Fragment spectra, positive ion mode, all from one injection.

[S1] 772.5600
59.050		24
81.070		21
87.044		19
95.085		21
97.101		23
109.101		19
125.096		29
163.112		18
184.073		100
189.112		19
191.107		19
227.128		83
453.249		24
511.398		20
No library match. No formula scored well. By mass alone: 109.101 C8H13+, 97.101 C7H13+, 95.085 C7H11+, 87.044 C4H7O2+, 81.070 C6H9+, 59.050 C3H7O+. RT = 6.1 min

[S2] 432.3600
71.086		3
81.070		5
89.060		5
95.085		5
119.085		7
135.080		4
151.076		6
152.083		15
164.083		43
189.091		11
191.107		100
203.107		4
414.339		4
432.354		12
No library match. Ranked ion formulas (unconfirmed): C24H51NO3P+ (93% of fragment height). By mass alone: 119.085 C9H11+. RT = 6.1 min

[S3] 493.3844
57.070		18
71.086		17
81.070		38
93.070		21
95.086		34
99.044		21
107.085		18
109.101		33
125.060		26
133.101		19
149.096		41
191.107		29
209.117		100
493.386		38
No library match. Ranked ion formulas (unconfirmed): C25H53N2O7+ (100% of fragment height). By mass alone: 149.096 C10H13O+, 109.101 C8H13+, 107.085 C8H11+, 95.086 C7H11+, 93.070 C7H9+, 81.070 C6H9+, 71.086 C5H11+, 57.070 C4H9+. RT = 6.1 min

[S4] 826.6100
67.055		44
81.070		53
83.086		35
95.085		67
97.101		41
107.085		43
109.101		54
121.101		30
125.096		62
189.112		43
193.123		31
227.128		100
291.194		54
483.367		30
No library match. No formula scored well. By mass alone: 109.101 C8H13+, 107.085 C8H11+, 97.101 C7H13+, 95.085 C7H11+, 83.086 C6H11+, 81.070 C6H9+, 67.055 C5H7+. RT = 6.4 min

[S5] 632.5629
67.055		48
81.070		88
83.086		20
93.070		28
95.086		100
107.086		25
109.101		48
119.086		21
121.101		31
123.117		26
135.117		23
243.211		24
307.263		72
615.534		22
Tentatively CCCCCC=CCC=CCCCCCCCC(=O)OC(C)C(C)OC(=O)CCCCCCCC=CCC=CCCCCC or a related isomer (C40H70O4, [M+NH4]+). (p = 0.51). RT = 6.4 min.
Annotated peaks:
- m/z 67.055 C5H7+
- m/z 81.070 C6H9+
- m/z 83.086 C6H11+
- m/z 93.070 C7H9+
- m/z 95.086 C7H11+
- m/z 107.086 C8H11+
- m/z 109.101 C8H13+
- m/z 119.086 C9H11+
- m/z 123.117 C9H15+
- m/z 243.211 C18H27+
- m/z 307.263 C20H35O2+
- m/z 615.534 C40H71O4+
Ranked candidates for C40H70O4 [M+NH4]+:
- 3-octadeca-9,12-dienoyloxybutyl octadeca-9,12-dienoate, CCCCCC=CCC=CCCCCCCCC(=O)OCCC(C)OC(=O)CCCCCCCC=CCC=CCCCCC 4%
- CCCCCC=CCC=CCCCCCCCC(=O)OCC(CC)OC(=O)CCCCCCCC=CCC=CCCCCC 4%
- CCCCCC=CCC=CCCCCCCCC(=O)OC(C)C(C)OC(=O)CCCCCCCC=CCC=CCCCCC 3%
- something else 89%

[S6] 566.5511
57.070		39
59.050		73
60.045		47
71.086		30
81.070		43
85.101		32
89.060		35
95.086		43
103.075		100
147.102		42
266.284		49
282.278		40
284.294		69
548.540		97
Ion C36H72NO3+, likely [M+H]+ of C36H71NO3; structure open. Class: Sphingolipids. This scan alone may not settle the call. (p = 0.91). RT = 6.4 min.
Annotated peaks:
- m/z 57.070 C4H9+
- m/z 59.050 C3H7O+
- m/z 60.045 C2H6NO+
- m/z 71.086 C5H11+
- m/z 81.070 C6H9+
- m/z 85.101 C6H13+
- m/z 95.086 C7H11+
- m/z 103.075 C5H11O2+
- m/z 147.102 C7H15O3+
- m/z 266.284 C18H36N+
- m/z 282.278 C18H36NO+
- m/z 284.294 C18H38NO+
- m/z 548.540 C36H70NO2+

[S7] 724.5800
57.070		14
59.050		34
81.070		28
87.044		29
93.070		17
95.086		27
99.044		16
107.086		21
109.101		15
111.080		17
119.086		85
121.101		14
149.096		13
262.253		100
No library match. No formula scored well. By mass alone: 149.096 C10H13O+, 119.086 C9H11+, 109.101 C8H13+, 107.086 C8H11+, 95.086 C7H11+, 93.070 C7H9+, 87.044 C4H7O2+, 81.070 C6H9+, 59.050 C3H7O+, 57.070 C4H9+. RT = 6.7 min

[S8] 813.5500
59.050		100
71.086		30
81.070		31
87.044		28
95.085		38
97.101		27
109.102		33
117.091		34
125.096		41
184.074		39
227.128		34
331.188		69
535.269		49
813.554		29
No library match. No formula scored well. By mass alone: 109.102 C8H13+, 97.101 C7H13+, 95.085 C7H11+, 87.044 C4H7O2+, 81.070 C6H9+, 71.086 C5H11+, 59.050 C3H7O+. RT = 6.7 min

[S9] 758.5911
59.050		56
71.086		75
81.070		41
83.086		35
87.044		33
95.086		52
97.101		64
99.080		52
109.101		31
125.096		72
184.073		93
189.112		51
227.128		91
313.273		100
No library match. No formula scored well. By mass alone: 109.101 C8H13+, 97.101 C7H13+, 95.086 C7H11+, 87.044 C4H7O2+, 83.086 C6H11+, 81.070 C6H9+, 71.086 C5H11+, 59.050 C3H7O+. RT = 6.7 min

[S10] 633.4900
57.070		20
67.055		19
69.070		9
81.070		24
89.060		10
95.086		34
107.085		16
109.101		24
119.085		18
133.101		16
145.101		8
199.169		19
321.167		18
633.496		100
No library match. No formula scored well. By mass alone: 145.101 C11H13+, 119.085 C9H11+, 109.101 C8H13+, 107.085 C8H11+, 95.086 C7H11+, 89.060 C4H9O2+, 81.070 C6H9+, 69.070 C5H9+, 67.055 C5H7+, 57.070 C4H9+. Possible markers: 89.060 (polyethylene glycol unit). RT = 7.0 min

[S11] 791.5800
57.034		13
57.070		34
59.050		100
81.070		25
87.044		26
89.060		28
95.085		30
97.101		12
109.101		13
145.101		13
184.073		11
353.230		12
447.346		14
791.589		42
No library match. No formula scored well. By mass alone: 145.101 C11H13+, 109.101 C8H13+, 97.101 C7H13+, 95.085 C7H11+, 89.060 C4H9O2+, 87.044 C4H7O2+, 81.070 C6H9+, 59.050 C3H7O+, 57.070 C4H9+, 57.034 C3H5O+. Possible markers: 89.060 (polyethylene glycol unit). RT = 7.2 min

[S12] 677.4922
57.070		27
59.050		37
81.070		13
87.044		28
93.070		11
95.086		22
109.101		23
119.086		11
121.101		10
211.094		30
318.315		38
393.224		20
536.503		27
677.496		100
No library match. No formula scored well. By mass alone: 119.086 C9H11+, 109.101 C8H13+, 95.086 C7H11+, 93.070 C7H9+, 87.044 C4H7O2+, 81.070 C6H9+, 59.050 C3H7O+, 57.070 C4H9+. RT = 7.2 min

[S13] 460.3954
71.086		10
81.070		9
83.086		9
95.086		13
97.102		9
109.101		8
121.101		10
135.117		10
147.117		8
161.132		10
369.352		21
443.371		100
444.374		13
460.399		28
Best ion formula, uncertain: C30H54NS+. (p = 0.81). RT = 7.3 min.
Annotated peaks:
- m/z 71.086 C5H11+
- m/z 81.070 C6H9+
- m/z 83.086 C6H11+
- m/z 95.086 C7H11+
- m/z 97.102 C7H13+
- m/z 109.101 C8H13+
- m/z 147.117 C11H15+
- m/z 161.132 C12H17+
- m/z 369.352 C27H45+
- m/z 443.371 C30H51S+
- m/z 460.399 C30H54NS+ precursor

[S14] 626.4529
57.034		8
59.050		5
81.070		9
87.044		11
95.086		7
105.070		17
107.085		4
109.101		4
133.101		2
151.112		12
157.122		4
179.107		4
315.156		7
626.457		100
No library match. Ranked ion formulas (unconfirmed): C37H60N3O5+ (100% of fragment height). By mass alone: 157.122 C9H17O2+, 109.101 C8H13+, 107.085 C8H11+, 105.070 C8H9+, 95.086 C7H11+, 87.044 C4H7O2+, 81.070 C6H9+, 59.050 C3H7O+, 57.034 C3H5O+. RT = 7.4 min

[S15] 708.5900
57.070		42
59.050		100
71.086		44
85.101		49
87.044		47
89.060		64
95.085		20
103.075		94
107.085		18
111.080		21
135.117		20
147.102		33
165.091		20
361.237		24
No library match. Ranked ion formulas (unconfirmed): C46H78NO4+ (100% of fragment height). By mass alone: 147.102 C7H15O3+, 107.085 C8H11+, 95.085 C7H11+, 89.060 C4H9O2+, 87.044 C4H7O2+, 85.101 C6H13+, 71.086 C5H11+, 59.050 C3H7O+, 57.070 C4H9+. Possible markers: 89.060 (polyethylene glycol unit). RT = 7.5 min

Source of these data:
Sample origin: Homo sapiens
Acquired on: Q Exactive
Method: C18 positive ESI, Q Exactive
Extract: ethanol-water (9:1)
Clinical group: healthy
Material: anal region
Data set: Amerindians UrbanizationGradient
